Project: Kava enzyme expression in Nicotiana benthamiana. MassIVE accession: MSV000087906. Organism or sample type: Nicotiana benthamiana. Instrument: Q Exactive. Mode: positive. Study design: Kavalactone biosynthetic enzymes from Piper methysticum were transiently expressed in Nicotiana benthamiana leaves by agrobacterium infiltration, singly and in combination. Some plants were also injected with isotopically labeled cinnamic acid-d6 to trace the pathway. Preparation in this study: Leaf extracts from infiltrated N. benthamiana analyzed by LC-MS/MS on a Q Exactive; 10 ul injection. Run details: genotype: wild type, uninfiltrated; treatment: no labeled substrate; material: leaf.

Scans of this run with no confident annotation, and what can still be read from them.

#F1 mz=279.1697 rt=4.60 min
86.0963 = 999 [C5H12N+], 120.0806 = 108 [C8H10N+], 166.0860 = 107 [C9H12NO2+]
ID: Tentatively H-Leu-Phe-OH, CC(C)CC(N)C(=O)NC(Cc1ccccc1)C(=O)O or a related isomer (C15H22N2O3, [M+H]+). Likely class: Carboxylic acids and derivatives. Confidence 0.53.
Possible structures for C15H22N2O3 [M+H]+ (probability): H-Leu-Phe-OH, CC(C)CC(N)C(=O)NC(Cc1ccccc1)C(=O)O: 53%; H-Ile-Phe, CCC(C)C(N)C(=O)NC(Cc1ccccc1)C(=O)O: 6%; none of these: 41%

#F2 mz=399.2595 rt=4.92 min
86.0963 = 999 [C5H12N+], 116.0704 = 474 [C5H10NO2+], 143.1178 = 468 [C7H15N2O+], 171.1125 = 352 [C8H15N2O2+], 229.1542 = 161 [C11H21N2O3+], 70.0651 = 82 [C4H8N+]
ID: Tentatively Ile-Gly-Leu-Pro, CCC(C)C(N)C(=O)NCC(=O)NC(CC(C)C)C(=O)N1CCCC1C(=O)O or a related isomer (C19H34N4O5, [M+H]+). Confidence 0.52.

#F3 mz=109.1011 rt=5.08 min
67.0542 = 999 [C5H7+ loss of C3H6], 86.0063 = 777, 109.1010 = 758 [C8H13+ precursor], 81.0698 = 289 [C6H9+ loss of C2H4], 87.0040 = 76, 95.0115 = 71, 77.0008 = 66, 79.0541 = 53 [C6H7+ loss of C2H6], 55.0544 = 48 [C4H7+ loss of C4H6], 81.0333 = 43, 69.0698 = 42 [C5H9+ loss of C3H4], 74.9977 = 34
ID: Ion formula probably C8H13+. Confidence 0.63.

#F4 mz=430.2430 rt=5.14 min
216.1226 = 999 [C10H18NO4+], 123.1166 = 272 [C9H15+], 159.0649 = 158 [C7H11O4+ from *CCOC(=O)CCC(=O)OC], 115.0388 = 79 [C5H7O3+ from *C(=O)CCC(=O)OC], 81.0697 = 55 [C6H9+], 176.0915 = 53 [C7H14NO4+], 242.1381 = 45 [C12H20NO4+], 102.0912 = 42 [C5H12NO+], 430.2427 = 41 [C21H36NO8+ precursor], 84.0806 = 36
ID: [M+H]+ of C21H35NO8, probably COC(=O)CCC(=O)OCCN1C(C)(C)CC(OC(=O)CCC(=O)OC)CC1(C)C. Likely class: Carboxylic acids and derivatives. Confidence 0.78.
Possible structures for C21H35NO8 [M+H]+ (probability): COC(=O)CCC(=O)OCCN1C(C)(C)CC(OC(=O)CCC(=O)OC)CC1(C)C: 78%; none of these: 22%

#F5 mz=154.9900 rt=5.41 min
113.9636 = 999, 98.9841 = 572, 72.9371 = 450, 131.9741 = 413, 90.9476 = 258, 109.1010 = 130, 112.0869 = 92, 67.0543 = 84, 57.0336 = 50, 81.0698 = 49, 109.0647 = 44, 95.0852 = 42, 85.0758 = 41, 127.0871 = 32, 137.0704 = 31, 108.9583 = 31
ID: Likely inorganic or metal-containing ion. Confidence 0.80.

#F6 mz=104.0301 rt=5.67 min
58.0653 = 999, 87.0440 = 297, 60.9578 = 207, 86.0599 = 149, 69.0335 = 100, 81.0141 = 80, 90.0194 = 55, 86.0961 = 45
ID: Unknown.

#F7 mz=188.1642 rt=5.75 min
142.1588 = 999 [C9H20N+ loss of CH2O2], 69.0699 = 219 [C5H9+], 83.0855 = 119 [C6H11+], 124.1119 = 87 [C8H14N+ loss of C2H8O2], 142.0322 = 69, 84.0443 = 67 [C4H6NO+], 188.1647 = 65 [C10H22NO2+ precursor], 142.0498 = 63, 84.9594 = 39
ID: [M+H]+ of C10H21NO2; best candidate, uncertain: 2-Aminodecanoic acid, CCCCCCCCC(N)C(=O)O. Likely class: Carboxylic acids and derivatives. Confidence 0.65.
Possible structures for C10H21NO2 [M+H]+ (probability): 2-Aminodecanoic acid, CCCCCCCCC(N)C(=O)O: 65%; 2-amino-8-methylnonanoic acid, CC(C)CCCCCC(N)C(=O)O: 3%; none of these: 32%

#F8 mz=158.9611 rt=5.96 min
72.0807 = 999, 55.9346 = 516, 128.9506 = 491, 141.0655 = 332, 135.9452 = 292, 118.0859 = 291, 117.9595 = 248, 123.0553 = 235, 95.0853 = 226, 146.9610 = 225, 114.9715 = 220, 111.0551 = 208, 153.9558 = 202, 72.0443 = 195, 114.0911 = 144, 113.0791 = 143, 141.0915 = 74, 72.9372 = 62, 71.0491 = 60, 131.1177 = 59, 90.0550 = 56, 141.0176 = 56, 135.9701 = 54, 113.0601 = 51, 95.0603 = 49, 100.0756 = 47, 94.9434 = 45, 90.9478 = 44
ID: Neutral losses: CH2O to 128.9506, CO2 to 114.9715.

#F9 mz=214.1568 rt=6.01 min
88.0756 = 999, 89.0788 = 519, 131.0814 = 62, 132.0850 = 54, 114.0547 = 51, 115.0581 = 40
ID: By mass alone: 131.0814 C5H11N2O2+, 88.0756 C4H10NO+.

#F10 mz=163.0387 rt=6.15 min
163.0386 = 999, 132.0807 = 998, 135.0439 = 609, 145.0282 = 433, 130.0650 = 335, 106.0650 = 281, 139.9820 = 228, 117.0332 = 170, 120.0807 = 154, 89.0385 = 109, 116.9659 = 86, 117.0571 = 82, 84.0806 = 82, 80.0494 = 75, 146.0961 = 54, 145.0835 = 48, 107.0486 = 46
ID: Neutral losses: H2O to 145.0282, CO to 135.0439, CH2O2 to 117.0332, C2H2O3 to 89.0385. By mass alone: 89.0385 C7H5+, 84.0806 C5H10N+.

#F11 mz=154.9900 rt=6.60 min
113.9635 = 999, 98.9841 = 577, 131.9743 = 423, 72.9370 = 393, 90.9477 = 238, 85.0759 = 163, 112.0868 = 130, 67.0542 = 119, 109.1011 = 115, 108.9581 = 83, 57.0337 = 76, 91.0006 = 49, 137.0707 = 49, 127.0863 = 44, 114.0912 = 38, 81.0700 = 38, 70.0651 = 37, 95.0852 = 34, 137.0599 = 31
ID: Likely inorganic or metal-containing ion. Confidence 0.80.

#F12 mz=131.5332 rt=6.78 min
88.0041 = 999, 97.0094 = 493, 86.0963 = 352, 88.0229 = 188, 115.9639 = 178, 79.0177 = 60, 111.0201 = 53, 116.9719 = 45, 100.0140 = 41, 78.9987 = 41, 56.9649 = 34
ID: Not annotated.

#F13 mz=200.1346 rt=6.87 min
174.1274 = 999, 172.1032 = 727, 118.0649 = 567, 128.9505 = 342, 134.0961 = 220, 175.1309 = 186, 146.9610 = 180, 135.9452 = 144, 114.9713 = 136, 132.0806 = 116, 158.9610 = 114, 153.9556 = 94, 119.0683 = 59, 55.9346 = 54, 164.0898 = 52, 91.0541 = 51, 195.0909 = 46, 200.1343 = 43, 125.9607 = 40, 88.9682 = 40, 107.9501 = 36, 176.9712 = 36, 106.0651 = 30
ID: Neutral losses: C2H4 to 172.1032.

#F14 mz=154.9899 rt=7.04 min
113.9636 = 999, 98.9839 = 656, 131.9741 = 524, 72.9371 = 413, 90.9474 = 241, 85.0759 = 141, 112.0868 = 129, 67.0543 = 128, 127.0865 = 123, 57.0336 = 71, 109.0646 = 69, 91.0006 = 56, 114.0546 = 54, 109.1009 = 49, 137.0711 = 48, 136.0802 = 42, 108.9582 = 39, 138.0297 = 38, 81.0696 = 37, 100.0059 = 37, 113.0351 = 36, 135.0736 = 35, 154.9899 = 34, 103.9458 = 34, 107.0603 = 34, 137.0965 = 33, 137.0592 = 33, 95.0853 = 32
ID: Likely inorganic or metal-containing ion. Confidence 0.80.

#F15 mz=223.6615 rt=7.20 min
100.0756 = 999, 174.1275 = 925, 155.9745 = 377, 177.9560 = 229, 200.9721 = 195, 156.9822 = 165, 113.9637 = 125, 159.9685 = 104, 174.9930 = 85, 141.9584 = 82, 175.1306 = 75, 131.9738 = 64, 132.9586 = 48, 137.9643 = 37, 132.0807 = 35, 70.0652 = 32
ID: Unassigned.

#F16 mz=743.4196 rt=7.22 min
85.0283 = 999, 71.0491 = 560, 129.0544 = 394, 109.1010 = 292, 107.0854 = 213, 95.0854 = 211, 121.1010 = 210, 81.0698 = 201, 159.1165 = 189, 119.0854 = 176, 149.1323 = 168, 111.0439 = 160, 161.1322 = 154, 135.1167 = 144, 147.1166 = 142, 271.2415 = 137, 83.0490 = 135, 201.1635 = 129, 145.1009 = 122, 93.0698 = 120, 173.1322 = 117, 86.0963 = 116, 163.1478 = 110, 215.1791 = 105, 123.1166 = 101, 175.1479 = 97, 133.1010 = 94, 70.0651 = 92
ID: By mass alone: 173.1322 C13H17+, 163.1478 C12H19+, 161.1322 C12H17+, 159.1165 C12H15+, 149.1323 C11H17+, 147.1166 C11H15+, 145.1009 C11H13+, 135.1167 C10H15+, 133.1010 C10H13+, 129.0544 C6H9O3+, 123.1166 C9H15+, 121.1010 C9H13+, 119.0854 C9H11+, 111.0439 C6H7O2+, 109.1010 C8H13+, 107.0854 C8H11+, 95.0854 C7H11+, 93.0698 C7H9+, 86.0963 C5H12N+, 85.0283 C4H5O2+, 83.0490 C5H7O+, 81.0698 C6H9+, 71.0491 C4H7O+, 70.0651 C4H8N+.

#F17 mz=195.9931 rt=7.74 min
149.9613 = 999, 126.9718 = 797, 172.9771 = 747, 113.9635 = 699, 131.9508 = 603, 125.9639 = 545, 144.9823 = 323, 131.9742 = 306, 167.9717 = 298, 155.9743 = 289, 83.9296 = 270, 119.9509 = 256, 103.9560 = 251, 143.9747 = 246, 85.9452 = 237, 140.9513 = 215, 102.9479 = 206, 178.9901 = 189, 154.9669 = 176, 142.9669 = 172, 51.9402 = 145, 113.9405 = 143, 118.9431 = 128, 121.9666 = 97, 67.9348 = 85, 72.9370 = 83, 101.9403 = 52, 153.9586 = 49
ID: Likely inorganic or metal-containing ion. Confidence 0.80.

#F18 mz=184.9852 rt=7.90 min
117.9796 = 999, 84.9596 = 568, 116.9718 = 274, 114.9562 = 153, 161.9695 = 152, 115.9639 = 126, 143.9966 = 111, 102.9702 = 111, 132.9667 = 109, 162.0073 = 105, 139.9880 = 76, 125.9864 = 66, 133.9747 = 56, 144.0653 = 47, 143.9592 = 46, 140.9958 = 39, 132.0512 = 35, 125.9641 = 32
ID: Likely inorganic or metal-containing ion. Confidence 0.80.

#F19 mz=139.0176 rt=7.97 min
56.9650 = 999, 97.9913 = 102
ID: Reads as calcium adduct ion (CaC4H7N2O+). A better scan would help confirm this. Confidence 0.90.
